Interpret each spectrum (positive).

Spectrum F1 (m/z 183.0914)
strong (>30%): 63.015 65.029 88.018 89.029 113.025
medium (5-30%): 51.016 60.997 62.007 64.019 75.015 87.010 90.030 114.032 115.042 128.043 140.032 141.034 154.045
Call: Ion formula probably C12H11N2+. A better scan would help confirm this. Some main peaks are unassigned, so the spectrum may be mixed. Observed at 67 s.

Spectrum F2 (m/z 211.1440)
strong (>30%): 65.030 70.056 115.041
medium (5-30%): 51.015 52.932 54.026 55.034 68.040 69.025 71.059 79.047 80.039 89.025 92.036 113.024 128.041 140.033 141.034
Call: Ion formula probably C11H19N2O2+. A better scan would help confirm this. Some main peaks are unassigned, so the spectrum may be mixed. Observed at 67 s.

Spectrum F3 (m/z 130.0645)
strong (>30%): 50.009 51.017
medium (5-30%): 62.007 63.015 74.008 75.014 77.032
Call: Ion formula probably C9H8N+. Some main peaks are unassigned, so the spectrum may be mixed. Observed at 66 s.

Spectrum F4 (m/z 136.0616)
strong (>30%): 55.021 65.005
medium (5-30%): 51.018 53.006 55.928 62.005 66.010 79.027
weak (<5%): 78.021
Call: Ion formula probably C5H6N5+. Some main peaks are unassigned, so the spectrum may be mixed. Observed at 67 s.

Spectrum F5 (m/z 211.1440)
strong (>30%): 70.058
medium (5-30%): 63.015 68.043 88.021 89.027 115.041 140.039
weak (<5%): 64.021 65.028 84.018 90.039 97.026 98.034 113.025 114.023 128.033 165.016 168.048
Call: Ion formula C11H19N2O2+; adduct and structure open. A better scan would help confirm this. Some main peaks are unassigned, so the spectrum may be mixed. Observed at 66 s.

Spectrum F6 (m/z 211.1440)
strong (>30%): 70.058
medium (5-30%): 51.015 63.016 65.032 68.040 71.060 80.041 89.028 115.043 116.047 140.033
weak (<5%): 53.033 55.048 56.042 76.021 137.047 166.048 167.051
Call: Ion formula probably C11H19N2O2+. A better scan would help confirm this. Some main peaks are unassigned, so the spectrum may be mixed. Observed at 67 s.

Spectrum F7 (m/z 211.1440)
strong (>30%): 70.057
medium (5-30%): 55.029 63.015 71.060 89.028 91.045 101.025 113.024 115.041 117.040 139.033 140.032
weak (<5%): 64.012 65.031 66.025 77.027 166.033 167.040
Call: Ion formula probably C11H19N2O2+. A better scan would help confirm this. Some main peaks are unassigned, so the spectrum may be mixed. Observed at 66 s.

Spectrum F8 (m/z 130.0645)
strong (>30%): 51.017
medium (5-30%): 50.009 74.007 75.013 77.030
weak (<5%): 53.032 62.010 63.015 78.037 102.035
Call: Ion formula probably C9H8N+. Some main peaks are unassigned, so the spectrum may be mixed. Observed at 66 s.

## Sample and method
Species: Antarctic bacteria
Mass spectrometer: Agilent QTOF
Preparation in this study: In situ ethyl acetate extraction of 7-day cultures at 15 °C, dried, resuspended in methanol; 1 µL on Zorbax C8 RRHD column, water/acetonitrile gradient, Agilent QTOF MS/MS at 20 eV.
Medium: M2
Treatment: lipopolysaccharide (LPS)
Data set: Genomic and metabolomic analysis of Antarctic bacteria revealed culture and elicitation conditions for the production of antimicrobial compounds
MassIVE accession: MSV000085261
